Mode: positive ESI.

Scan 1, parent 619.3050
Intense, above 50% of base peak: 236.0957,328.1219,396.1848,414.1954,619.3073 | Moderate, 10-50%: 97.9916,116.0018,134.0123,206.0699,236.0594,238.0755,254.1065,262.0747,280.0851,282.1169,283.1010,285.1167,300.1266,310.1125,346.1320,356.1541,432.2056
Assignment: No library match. Tentative formulas, best first: C33H48O9P+, score 0.63. If right, neutral C33H47O9P, [M+H]+. Observed at 285 s.

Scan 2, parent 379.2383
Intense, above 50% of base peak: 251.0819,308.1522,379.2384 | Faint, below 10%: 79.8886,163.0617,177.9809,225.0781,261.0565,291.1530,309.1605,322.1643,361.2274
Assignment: [M+H]+ of C24H30N2O2; best candidate, uncertain: 1,4-bis(pentylamino)anthracene-9,10-dione, CCCCCNc1ccc(NCCCCC)c2c1C(=O)c1ccccc1C2=O. Likely class: Anthracenes. Observed at 356 s.
Possible structures for C24H30N2O2 [M+H]+ (probability): 1,4-bis(pentylamino)anthracene-9,10-dione, CCCCCNc1ccc(NCCCCC)c2c1C(=O)c1ccccc1C2=O (0.50) | 1,4-bis(3-methylbutylamino)anthracene-9,10-dione, CC(C)CCNc1ccc(NCCC(C)C)c2c1C(=O)c1ccccc1C2=O (0.10) | none of these (0.40)
Peaks: 251.0819 C15H11N2O2+ loss of C9H20 | 308.1522 C19H20N2O2+• | 309.1605 C19H21N2O2+ loss of C5H10 | 379.2384 precursor

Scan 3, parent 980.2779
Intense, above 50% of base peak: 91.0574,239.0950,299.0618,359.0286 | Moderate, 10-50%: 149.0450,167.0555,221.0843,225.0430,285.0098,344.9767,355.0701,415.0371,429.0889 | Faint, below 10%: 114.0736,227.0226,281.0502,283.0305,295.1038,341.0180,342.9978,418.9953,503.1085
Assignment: Likely siloxane background ion. Observed at 406 s.

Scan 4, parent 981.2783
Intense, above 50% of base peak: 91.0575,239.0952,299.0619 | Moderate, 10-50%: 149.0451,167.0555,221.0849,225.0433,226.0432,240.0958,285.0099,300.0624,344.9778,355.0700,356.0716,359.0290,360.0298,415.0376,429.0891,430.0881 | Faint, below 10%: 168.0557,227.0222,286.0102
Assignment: Likely siloxane background ion. Observed at 412 s.

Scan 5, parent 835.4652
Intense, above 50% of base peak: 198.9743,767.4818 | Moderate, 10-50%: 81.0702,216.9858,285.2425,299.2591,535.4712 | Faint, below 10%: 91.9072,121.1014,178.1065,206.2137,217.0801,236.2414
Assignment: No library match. No confident formula. Fragments with one fitting formula: 121.1014 C9H13+, 81.0702 C6H9+. Observed at 464 s.

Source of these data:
Organism: Bacillus subtilis
Instrument: Q Exactive
Study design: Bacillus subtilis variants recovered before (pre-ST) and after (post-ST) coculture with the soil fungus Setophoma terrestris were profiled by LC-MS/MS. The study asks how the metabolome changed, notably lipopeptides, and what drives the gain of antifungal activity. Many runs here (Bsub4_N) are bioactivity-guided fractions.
Study: Bacillus-Fungus interaction IV
Keywords: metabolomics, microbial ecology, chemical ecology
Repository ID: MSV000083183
